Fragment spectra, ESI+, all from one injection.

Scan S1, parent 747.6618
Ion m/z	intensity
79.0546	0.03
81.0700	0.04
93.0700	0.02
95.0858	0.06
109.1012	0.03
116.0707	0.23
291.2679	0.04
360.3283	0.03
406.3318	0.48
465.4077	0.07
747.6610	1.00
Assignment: Small ions: 116.0707 C5H10NO2+, 109.1012 C8H13+, 95.0858 C7H11+, 81.0700 C6H9+, 79.0546 C6H7+. Observed at 752 s.

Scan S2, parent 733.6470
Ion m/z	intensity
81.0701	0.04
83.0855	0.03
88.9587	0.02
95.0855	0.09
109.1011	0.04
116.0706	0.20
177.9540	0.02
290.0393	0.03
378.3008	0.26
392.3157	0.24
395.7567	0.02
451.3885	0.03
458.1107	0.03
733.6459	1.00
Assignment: Small ions: 116.0706 C5H10NO2+, 109.1011 C8H13+, 95.0855 C7H11+, 83.0855 C6H11+, 81.0701 C6H9+. Ranked ion formulas (unconfirmed): C45H85N2O5+ (76% of fragment height). Observed at 748 s.

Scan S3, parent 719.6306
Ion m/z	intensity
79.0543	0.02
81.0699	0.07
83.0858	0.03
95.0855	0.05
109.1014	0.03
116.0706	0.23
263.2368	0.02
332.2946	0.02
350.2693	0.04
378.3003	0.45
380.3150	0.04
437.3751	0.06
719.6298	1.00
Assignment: Tentative composition C44H83N2O5+. Estimated probability 0.52. Observed at 730 s.
Peak formulas, by exact mass: 719.6298 C44H83N2O5+ (precursor); 437.3751 C26H49N2O3+; 380.3150 C23H42NO3+; 378.3003 C23H40NO3+; 350.2693 C21H36NO3+; 332.2946 C22H38NO+; 263.2368 C18H31O+; 116.0706 C5H10NO2+; 109.1014 C8H13+; 95.0855 C7H11+; 83.0858 C6H11+; 81.0699 C6H9+; 79.0543 C6H7+

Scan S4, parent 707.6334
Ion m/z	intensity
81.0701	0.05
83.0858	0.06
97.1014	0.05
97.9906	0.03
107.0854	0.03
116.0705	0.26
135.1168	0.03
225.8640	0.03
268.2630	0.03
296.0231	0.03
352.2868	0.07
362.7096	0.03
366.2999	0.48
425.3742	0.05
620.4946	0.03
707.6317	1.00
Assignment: Small ions: 135.1168 C10H15+, 116.0705 C5H10NO2+, 107.0854 C8H11+, 97.1014 C7H13+, 83.0858 C6H11+, 81.0701 C6H9+. Observed at 754 s.

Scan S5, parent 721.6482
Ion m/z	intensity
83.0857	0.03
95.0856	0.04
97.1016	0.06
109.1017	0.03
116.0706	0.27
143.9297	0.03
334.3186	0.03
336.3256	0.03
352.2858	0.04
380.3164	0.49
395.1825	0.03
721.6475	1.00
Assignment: Small ions: 116.0706 C5H10NO2+, 109.1017 C8H13+, 97.1016 C7H13+, 95.0856 C7H11+, 83.0857 C6H11+. Ranked ion formulas (unconfirmed): C44H85N2O5+ (82% of fragment height). Observed at 745 s.

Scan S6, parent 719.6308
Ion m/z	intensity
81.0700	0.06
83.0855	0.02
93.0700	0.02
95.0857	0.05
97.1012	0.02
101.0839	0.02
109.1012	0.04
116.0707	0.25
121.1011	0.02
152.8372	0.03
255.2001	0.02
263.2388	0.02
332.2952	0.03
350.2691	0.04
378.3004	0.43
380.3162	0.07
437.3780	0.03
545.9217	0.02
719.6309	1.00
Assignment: Tentative composition C44H83N2O5+. Estimated probability 0.52. Observed at 736 s.
Peak formulas, by exact mass: 719.6309 C44H83N2O5+ (precursor); 380.3162 C23H42NO3+; 378.3004 C23H40NO3+; 350.2691 C21H36NO3+; 332.2952 C22H38NO+; 116.0707 C5H10NO2+; 109.1012 C8H13+; 97.1012 C7H13+; 95.0857 C7H11+; 93.0700 C7H9+; 83.0855 C6H11+; 81.0700 C6H9+

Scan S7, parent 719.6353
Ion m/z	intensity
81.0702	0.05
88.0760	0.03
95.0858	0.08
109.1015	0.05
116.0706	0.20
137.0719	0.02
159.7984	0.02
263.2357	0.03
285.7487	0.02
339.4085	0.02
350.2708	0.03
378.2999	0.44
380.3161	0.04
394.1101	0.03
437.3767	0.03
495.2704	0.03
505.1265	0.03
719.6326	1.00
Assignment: Small ions: 116.0706 C5H10NO2+, 109.1015 C8H13+, 95.0858 C7H11+, 88.0760 C4H10NO+, 81.0702 C6H9+. Observed at 738 s.

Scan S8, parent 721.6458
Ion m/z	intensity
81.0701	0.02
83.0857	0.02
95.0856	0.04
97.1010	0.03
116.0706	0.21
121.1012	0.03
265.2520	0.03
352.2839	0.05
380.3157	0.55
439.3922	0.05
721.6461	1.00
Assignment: Ranked ion formulas (unconfirmed): C44H85N2O5+ (78% of fragment height). If C44H85N2O5+: fragment formulas: 380.3157 C23H42NO3+, 352.2839 C21H38NO3+, 265.2520 C18H33O+, 116.0706 C5H10NO2+, 97.1010 C7H13+, 95.0856 C7H11+, 83.0857 C6H11+, 81.0701 C6H9+. Observed at 747 s.

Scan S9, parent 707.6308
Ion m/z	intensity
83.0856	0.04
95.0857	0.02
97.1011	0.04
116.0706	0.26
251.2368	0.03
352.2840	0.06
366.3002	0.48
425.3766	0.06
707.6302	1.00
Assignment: Ranked ion formulas (unconfirmed): C43H83N2O5+ (74% of fragment height). If C43H83N2O5+: main product ions: 366.3002 C22H40NO3+, 352.2840 C21H38NO3+, 251.2368 C17H31O+, 116.0706 C5H10NO2+, 97.1011 C7H13+, 95.0857 C7H11+, 83.0856 C6H11+. Observed at 749 s.

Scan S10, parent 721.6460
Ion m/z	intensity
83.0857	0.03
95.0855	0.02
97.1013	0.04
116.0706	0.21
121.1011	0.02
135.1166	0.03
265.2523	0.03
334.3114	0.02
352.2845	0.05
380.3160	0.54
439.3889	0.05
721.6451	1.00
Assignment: Ranked ion formulas (unconfirmed): C44H85N2O5+ (100% of fragment height). If C44H85N2O5+: peaks explained: 439.3889 C26H51N2O3+, 380.3160 C23H42NO3+, 352.2845 C21H38NO3+, 334.3114 C22H40NO+, 265.2523 C18H33O+, 135.1166 C10H15+, 116.0706 C5H10NO2+, 97.1013 C7H13+, 95.0855 C7H11+, 83.0857 C6H11+. Observed at 753 s.

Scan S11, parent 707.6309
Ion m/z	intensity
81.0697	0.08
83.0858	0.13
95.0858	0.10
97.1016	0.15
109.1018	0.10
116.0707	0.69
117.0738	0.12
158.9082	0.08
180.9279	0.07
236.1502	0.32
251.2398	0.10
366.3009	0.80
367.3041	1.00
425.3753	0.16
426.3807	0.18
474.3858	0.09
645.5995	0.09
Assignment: Small ions: 116.0707 C5H10NO2+, 109.1018 C8H13+, 97.1016 C7H13+, 95.0858 C7H11+, 83.0858 C6H11+, 81.0697 C6H9+. Observed at 734 s.

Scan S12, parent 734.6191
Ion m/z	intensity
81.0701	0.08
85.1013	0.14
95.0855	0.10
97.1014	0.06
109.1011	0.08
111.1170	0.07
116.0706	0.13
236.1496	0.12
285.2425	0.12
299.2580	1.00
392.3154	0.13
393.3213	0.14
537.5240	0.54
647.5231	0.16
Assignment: Small ions: 116.0706 C5H10NO2+, 111.1170 C8H15+, 109.1011 C8H13+, 97.1014 C7H13+, 95.0855 C7H11+, 85.1013 C6H13+, 81.0701 C6H9+. Ranked ion formulas (unconfirmed): C40H85N3O6P+ (91% of fragment height). Observed at 733 s.

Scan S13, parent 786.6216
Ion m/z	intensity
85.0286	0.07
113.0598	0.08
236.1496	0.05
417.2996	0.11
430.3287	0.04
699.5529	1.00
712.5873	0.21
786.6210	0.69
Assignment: Small ions: 113.0598 C6H9O2+, 85.0286 C4H5O2+. Observed at 749 s.

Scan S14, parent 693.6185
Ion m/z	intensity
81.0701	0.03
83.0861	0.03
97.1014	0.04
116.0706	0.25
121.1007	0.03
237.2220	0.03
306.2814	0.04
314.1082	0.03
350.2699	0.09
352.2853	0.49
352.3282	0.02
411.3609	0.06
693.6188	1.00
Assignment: Small ions: 116.0706 C5H10NO2+, 97.1014 C7H13+, 83.0861 C6H11+, 81.0701 C6H9+. Observed at 736 s.

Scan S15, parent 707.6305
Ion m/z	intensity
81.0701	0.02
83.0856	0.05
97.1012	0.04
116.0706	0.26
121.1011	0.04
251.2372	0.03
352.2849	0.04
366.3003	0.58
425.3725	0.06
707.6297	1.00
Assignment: Ranked ion formulas (unconfirmed): C43H83N2O5+ (100% of fragment height). If C43H83N2O5+: fragment formulas: 425.3725 C25H49N2O3+, 366.3003 C22H40NO3+, 352.2849 C21H38NO3+, 251.2372 C17H31O+, 116.0706 C5H10NO2+, 97.1012 C7H13+, 83.0856 C6H11+, 81.0701 C6H9+. Observed at 744 s.

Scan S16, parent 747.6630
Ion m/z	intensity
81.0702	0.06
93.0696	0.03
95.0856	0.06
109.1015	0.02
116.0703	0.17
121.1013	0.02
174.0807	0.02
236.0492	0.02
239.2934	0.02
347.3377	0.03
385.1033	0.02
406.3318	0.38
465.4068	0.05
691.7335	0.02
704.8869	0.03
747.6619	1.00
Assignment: Small ions: 116.0703 C5H10NO2+, 109.1015 C8H13+, 95.0856 C7H11+, 93.0696 C7H9+, 81.0702 C6H9+. Observed at 746 s.

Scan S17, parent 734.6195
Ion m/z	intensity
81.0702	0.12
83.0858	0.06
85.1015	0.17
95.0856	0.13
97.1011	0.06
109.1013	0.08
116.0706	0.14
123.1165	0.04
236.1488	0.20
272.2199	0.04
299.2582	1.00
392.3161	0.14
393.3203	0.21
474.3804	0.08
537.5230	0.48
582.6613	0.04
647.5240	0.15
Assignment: Small ions: 116.0706 C5H10NO2+, 109.1013 C8H13+, 97.1011 C7H13+, 95.0856 C7H11+, 85.1015 C6H13+, 83.0858 C6H11+, 81.0702 C6H9+. Observed at 735 s.

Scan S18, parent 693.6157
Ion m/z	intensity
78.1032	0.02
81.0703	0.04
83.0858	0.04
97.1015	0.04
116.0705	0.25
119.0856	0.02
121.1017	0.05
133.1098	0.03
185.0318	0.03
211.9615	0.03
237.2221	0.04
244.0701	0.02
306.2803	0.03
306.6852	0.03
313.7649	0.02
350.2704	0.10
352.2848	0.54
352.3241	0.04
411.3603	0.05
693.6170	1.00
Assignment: Small ions: 116.0705 C5H10NO2+, 97.1015 C7H13+, 83.0858 C6H11+, 81.0703 C6H9+. Ranked ion formulas (unconfirmed): C42H81N2O5+ (73% of fragment height). Observed at 735 s.

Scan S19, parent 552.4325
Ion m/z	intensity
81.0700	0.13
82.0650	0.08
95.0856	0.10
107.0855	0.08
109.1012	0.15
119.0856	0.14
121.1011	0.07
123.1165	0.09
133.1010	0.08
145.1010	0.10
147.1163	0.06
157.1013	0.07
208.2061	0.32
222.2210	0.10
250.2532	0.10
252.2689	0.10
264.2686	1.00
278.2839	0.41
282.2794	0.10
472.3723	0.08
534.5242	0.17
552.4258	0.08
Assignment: Small ions: 157.1013 C12H13+, 147.1163 C11H15+, 145.1010 C11H13+, 133.1010 C10H13+, 123.1165 C9H15+, 119.0856 C9H11+, 109.1012 C8H13+, 107.0855 C8H11+, 95.0856 C7H11+, 82.0650 C5H8N+, 81.0700 C6H9+. Observed at 727 s.

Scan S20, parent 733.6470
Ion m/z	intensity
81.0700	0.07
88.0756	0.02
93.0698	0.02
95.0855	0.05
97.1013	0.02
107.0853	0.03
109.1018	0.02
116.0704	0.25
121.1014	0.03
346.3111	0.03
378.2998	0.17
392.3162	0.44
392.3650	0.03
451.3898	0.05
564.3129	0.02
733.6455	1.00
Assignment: Tentative composition C45H85N2O5+. Estimated probability 0.58. Observed at 742 s.
Peak formulas, by exact mass: 733.6455 C45H85N2O5+ (precursor); 451.3898 C27H51N2O3+; 392.3162 C24H42NO3+; 378.2998 C23H40NO3+; 346.3111 C23H40NO+; 116.0704 C5H10NO2+; 109.1018 C8H13+; 107.0853 C8H11+; 97.1013 C7H13+; 95.0855 C7H11+; 93.0698 C7H9+; 88.0756 C4H10NO+; 81.0700 C6H9+

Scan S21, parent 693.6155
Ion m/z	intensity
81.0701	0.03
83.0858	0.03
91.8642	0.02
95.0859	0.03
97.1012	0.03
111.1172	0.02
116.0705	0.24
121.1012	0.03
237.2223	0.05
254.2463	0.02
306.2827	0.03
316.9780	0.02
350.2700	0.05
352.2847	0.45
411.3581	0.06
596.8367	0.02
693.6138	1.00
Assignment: Small ions: 116.0705 C5H10NO2+, 97.1012 C7H13+, 95.0859 C7H11+, 83.0858 C6H11+, 81.0701 C6H9+. Ranked ion formulas (unconfirmed): C42H81N2O5+ (73% of fragment height). Observed at 730 s.

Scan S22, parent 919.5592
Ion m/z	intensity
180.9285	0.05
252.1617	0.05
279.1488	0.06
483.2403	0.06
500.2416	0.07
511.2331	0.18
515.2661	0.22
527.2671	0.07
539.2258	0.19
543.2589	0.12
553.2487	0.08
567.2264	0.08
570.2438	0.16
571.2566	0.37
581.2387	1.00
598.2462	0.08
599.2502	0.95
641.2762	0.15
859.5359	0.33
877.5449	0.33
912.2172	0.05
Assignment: Tentative composition C55H75N4O8+. Estimated probability 0.63. Observed at 733 s.
Peak formulas, by exact mass: 877.5449 C53H73N4O7+ loss of C2H2O; 859.5359 C53H71N4O6+ loss of C2H4O2; 641.2762 C36H39N3O8+•; 599.2502 C33H35N4O7+; 598.2462 C35H36NO8+; 581.2387 C33H33N4O6+; 571.2566 C32H35N4O6+; 543.2589 C31H35N4O5+; 539.2258 C28H33N3O8+•; 483.2403 C29H31N4O3+; 279.1488 C18H19N2O+

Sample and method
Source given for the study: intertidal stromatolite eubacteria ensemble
Instrument: Q Exactive
Preparation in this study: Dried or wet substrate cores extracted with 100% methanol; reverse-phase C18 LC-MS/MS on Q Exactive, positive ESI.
Sample metadata: core depth: 0-1cm; method: C18 reverse phase, positive ESI, Q Exactive; material: stromatolite substrate core; setting: Middle of pool; extract: methanol (100%); time: day 2
Study: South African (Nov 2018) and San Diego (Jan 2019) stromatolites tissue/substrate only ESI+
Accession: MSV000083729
